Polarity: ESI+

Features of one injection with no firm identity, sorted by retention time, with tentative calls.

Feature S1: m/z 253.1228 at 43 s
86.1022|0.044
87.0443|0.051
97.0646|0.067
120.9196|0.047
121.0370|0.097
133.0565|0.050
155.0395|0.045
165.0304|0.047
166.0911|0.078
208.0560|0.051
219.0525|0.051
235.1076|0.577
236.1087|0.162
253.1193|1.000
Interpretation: Low-mass fragments fit 87.0443 C4H7O2+.

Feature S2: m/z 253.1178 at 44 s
97.0636|0.040 (C6H9O+)
114.0595|0.021
121.0408|0.163
122.0435|0.021
132.0212|0.022
192.1015|0.030 (C11H14NO2+ (loss of CH3NO2))
216.0695|0.022
219.1296|0.028
222.1165|0.024
234.1023|0.023
235.1072|0.349 (C12H15N2O3+ (loss of H2O))
236.1101|0.063
240.9646|0.021
253.1184|1.000 (precursor)
Interpretation: Best ion formula, uncertain: C12H17N2O4+. Confidence 0.59.

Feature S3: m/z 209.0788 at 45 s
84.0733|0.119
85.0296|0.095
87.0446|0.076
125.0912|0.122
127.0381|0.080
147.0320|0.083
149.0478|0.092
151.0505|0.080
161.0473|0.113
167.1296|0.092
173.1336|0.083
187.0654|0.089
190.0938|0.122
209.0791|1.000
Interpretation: Composition C9H14NaO4+; not identified further. Another ion of the same compound would help confirm this.

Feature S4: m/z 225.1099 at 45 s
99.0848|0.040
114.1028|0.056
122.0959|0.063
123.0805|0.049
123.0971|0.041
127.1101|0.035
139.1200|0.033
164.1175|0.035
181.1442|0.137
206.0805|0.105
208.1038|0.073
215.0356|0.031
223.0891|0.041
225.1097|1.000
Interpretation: Low-mass fragments fit 164.1175 C9H14N3+, 122.0959 C8H12N+.

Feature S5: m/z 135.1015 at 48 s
89.0597|1.000 (C4H9O2+ (loss of C2H6O))
90.0651|0.032
91.0190|0.045
91.0750|0.033
117.0898|0.125 (C6H13O2+ (loss of H2O))
135.1010|0.761 (precursor)
Interpretation: Likely 2-(2-Ethoxyethoxy)ethanol, CCOCCOCCO (C6H14O3, [M+H]+). Class: Organooxygen compounds. Confidence 0.80.
Structure candidates for C6H14O3 [M+H]+, most likely first: 2-(2-Ethoxyethoxy)ethanol, CCOCCOCCO 0.80 | none of these 0.20

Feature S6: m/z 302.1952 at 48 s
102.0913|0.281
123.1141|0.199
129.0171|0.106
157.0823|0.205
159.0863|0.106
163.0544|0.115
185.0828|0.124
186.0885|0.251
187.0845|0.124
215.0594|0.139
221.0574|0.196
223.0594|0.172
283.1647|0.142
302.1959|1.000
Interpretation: Composition C15H28NO5+; not identified further. This scan alone may not settle the call.

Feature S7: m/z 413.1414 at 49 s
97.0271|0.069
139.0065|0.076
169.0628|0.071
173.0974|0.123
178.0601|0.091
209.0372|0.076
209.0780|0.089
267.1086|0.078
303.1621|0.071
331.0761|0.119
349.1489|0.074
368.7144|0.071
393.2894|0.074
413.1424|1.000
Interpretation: Best ion formula, uncertain: C17H26NaO10+. Another ion of the same compound would help confirm this.

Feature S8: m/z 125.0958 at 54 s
79.0528|0.021
81.0634|0.024
83.0500|0.111
84.9577|0.021
91.0556|0.029
93.0305|0.023
95.0845|0.055 (C7H11+ (loss of CH2O))
97.0626|0.022
97.1004|0.023 (C7H13+ (loss of CO))
97.9851|0.026
106.9057|0.027
107.0851|0.266 (C8H11+ (loss of H2O))
108.0905|0.049
125.0962|1.000 (precursor)
Interpretation: C8H13O+; most likely C8H12O as [M+H]+. No structure assigned. This scan alone may not settle the call. Confidence 0.88.
Structure candidates for C8H12O [M+H]+, most likely first: 2-butylfuran, CCCCc1ccco1 0.36 | 2,3-Dimethyl-2-cyclohexen-1-one, CC1=C(C)C(=O)CCC1 0.09 | none of these 0.55

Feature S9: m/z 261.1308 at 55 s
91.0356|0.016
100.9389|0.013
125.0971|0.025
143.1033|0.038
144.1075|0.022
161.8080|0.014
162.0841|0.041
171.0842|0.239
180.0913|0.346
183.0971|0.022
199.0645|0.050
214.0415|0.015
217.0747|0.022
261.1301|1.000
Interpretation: Composition C10H22NaO6+; not identified further. Another ion of the same compound would help confirm this.

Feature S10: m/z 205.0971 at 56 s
115.0540|0.033
118.0618|0.080
132.0824|0.072
142.0646|0.039
143.0725|0.044
144.0821|0.065
146.0586|0.405
147.0574|0.031
159.0903|0.070
170.0592|0.056 (C11H8NO+ (loss of H2O + NH3))
188.0702|1.000 (C11H10NO2+ (loss of NH3))
189.0741|0.106
194.0499|0.033
205.0959|0.108 (precursor)
Interpretation: Likely Tryptophan, NC(Cc1c[nH]c2ccccc12)C(=O)O (C11H12N2O2, [M+H]+). Class: Indoles and derivatives. This scan alone may not settle the call. Confidence 0.87.
Structure candidates for C11H12N2O2 [M+H]+, most likely first: Tryptophan, NC(Cc1c[nH]c2ccccc12)C(=O)O 0.87 | none of these 0.13

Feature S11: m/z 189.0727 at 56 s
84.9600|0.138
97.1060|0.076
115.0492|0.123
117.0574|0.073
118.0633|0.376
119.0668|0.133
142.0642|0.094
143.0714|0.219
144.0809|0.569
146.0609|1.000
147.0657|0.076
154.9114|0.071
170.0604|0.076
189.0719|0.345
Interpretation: No confident match or formula.

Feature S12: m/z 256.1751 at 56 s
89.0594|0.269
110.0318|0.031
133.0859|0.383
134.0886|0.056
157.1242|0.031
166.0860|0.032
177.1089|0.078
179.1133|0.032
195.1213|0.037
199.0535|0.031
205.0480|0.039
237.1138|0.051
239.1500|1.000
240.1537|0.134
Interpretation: Composition C10H26NO6+; not identified further. This scan alone may not settle the call.

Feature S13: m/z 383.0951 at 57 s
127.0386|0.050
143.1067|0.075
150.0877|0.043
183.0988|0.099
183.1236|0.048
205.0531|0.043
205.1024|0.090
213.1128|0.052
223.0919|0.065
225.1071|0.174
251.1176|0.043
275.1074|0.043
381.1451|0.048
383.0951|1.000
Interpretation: Best ion formula, uncertain: C15H20NaO10+. This scan alone may not settle the call.

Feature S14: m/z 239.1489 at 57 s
89.0320|0.056
89.0594|1.000 (C4H9O2+)
111.0774|0.086
131.0809|0.055
133.0850|0.644 (C6H13O3+)
134.0883|0.069
151.0988|0.073
177.1117|0.256
178.1157|0.059
187.0454|0.046
195.1203|0.098
209.0354|0.078
218.0415|0.086
239.1481|0.737 (precursor)
Interpretation: [M+H]+ of C10H22O6; a weak lead is pentaethylene glycol, OCCOCCOCCOCCOCCO or something close to it. This scan alone may not settle the call. Confidence 0.54.
Structure candidates for C10H22O6 [M+H]+, most likely first: pentaethylene glycol, OCCOCCOCCOCCOCCO 0.35 | none of these 0.65

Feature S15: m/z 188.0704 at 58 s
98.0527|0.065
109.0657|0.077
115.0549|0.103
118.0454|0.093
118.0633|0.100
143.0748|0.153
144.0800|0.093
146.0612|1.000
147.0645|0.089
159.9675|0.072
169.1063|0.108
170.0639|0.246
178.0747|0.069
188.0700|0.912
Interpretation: Composition C11H10NO2+; not identified further.

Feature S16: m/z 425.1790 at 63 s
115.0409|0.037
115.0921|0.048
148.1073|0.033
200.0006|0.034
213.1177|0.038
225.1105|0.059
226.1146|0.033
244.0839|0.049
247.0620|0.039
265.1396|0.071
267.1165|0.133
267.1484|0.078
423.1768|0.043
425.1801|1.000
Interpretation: Low-mass fragments fit 148.1073 C5H14N3O2+. Formula candidates: C20H24F3N4O3+ (score 0.10, explains 95%).

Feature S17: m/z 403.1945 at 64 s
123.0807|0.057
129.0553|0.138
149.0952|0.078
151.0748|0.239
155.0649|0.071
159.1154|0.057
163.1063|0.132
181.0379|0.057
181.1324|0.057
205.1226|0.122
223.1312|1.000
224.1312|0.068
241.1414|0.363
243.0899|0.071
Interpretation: Composition C19H31O9+; not identified further. This scan alone may not settle the call.

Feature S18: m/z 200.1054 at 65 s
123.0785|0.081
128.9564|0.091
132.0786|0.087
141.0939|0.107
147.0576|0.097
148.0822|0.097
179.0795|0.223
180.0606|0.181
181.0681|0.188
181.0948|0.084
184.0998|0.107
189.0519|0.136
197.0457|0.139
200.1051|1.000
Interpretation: Unknown.

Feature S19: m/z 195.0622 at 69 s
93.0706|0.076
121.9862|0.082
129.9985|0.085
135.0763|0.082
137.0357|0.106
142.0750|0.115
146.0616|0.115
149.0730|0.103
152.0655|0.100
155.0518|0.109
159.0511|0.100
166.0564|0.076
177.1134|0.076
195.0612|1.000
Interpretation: Best ion formula, uncertain: C8H12NaO4+. This scan alone may not settle the call.

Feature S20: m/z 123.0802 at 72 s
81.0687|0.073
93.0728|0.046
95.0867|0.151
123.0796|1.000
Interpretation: Composition C8H11O+; not identified further. This scan alone may not settle the call.

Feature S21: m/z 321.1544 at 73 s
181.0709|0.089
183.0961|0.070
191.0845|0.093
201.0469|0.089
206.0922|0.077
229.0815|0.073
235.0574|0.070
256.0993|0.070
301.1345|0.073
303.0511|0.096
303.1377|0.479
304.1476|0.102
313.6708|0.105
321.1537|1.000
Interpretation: Not annotated.

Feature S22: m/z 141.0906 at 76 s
81.0678|0.141
82.0271|0.058
85.0274|0.242 (C4H5O2+ (loss of C4H8))
85.0647|0.070 (C5H9O+ (loss of C3H4O))
94.0721|0.077
95.0512|0.051
95.0852|0.157 (C7H11+ (loss of CH2O2))
97.0643|0.343 (C6H9O+ (loss of C2H4O))
99.0801|0.099 (C6H11O+ (loss of C2H2O))
120.0347|0.055
123.0807|0.564 (C8H11O+ (loss of H2O))
124.0408|0.051
126.0432|0.053
141.0893|1.000 (precursor)
Interpretation: Composition C8H13O2+; not identified further. This scan alone may not settle the call. Confidence 0.97.
Structure candidates for C8H12O2 [M+H]+, most likely first: Dimedone, CC1(C)CC(=O)CC(=O)C1 0.18 | 5-hydroxy-2,3-dimethylcyclohex-2-en-1-one, CC1=C(C)C(=O)CC(O)C1 0.03 | 5-but-3-en-2-yloxolan-2-one, C=CC(C)C1CCC(=O)O1 0.03 | none of these 0.76

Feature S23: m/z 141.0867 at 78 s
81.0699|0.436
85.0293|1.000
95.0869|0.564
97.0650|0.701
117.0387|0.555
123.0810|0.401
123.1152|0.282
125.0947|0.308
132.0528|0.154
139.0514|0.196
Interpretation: Not annotated.

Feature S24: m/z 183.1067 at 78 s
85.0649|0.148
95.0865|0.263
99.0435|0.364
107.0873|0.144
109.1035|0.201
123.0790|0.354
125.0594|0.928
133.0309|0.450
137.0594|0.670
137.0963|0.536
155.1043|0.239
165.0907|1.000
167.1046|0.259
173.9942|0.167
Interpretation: Unknown.

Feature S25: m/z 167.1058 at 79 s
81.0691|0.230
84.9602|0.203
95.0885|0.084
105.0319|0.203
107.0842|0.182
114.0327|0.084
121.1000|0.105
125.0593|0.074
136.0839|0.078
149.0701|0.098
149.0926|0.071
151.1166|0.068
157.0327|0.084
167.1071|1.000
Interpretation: Composition C10H15O2+; not identified further. This scan alone may not settle the call.

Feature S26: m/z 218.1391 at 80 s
81.0691|0.078 (C6H9+)
96.0883|0.051
99.0423|0.123
119.0852|0.044 (C9H11+ (loss of CH9NO4))
125.0984|0.058
154.9437|0.058
155.1081|0.118
165.0898|0.063 (C10H13O2+ (loss of 2 H2O + NH3))
167.1091|0.195
183.1013|1.000 (C10H15O3+ (loss of H2O + NH3))
184.1024|0.068
199.0855|0.051
201.1129|0.207
218.1420|0.144
Interpretation: C10H20NO4+; most likely C10H16O4 as [M+NH4]+. No structure assigned. This scan alone may not settle the call. Confidence 0.91.
Structure candidates for C10H16O4 [M+NH4]+, most likely first: 6,9-dioxo-decanoic acid, CC(=O)CCC(=O)CCCCC(=O)O 0.29 | 2-[1-(carboxymethyl)cyclohexyl]acetic acid, O=C(O)CC1(CC(=O)O)CCCCC1 0.04 | none of these 0.67

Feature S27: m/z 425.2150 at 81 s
195.1028|0.030
207.0967|0.056
223.0931|0.907 (C10H16NaO4+)
224.0973|0.072
225.1101|1.000 (C10H18NaO4+)
226.1118|0.107
Interpretation: Best ion formula, uncertain: C20H34NaO8+. This scan alone may not settle the call. Confidence 0.83.

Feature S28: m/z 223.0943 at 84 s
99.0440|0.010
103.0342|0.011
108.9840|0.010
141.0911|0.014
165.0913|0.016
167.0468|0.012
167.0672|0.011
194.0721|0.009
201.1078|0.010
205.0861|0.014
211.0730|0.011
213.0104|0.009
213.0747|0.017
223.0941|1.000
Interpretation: Best ion formula, uncertain: C10H16NaO4+. This scan alone may not settle the call.

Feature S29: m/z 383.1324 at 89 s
107.0846|0.032 (C8H11+)
180.1082|0.034
183.0990|0.358 (C8H16NaO3+)
185.0412|0.059 (C6H10NaO5+)
211.0855|0.032
221.0811|0.056 (C12H13O4+)
223.0944|0.536 (C10H16NaO4+)
224.0959|0.047
225.1047|0.068
255.1541|0.044
304.1551|0.038
308.1034|0.035
365.1078|0.040
383.1303|1.000 (precursor)
Interpretation: Best ion formula, uncertain: C16H24NaO9+. This scan alone may not settle the call. Confidence 0.80.
Structure candidates for C16H24O9 [M+Na]+, most likely first: Deoxyloganic acid (Not validated), CC1CCC2C(C(=O)O)=COC(OC3OC(CO)C(O)C(O)C3O)C12 0.10 | none of these 0.90
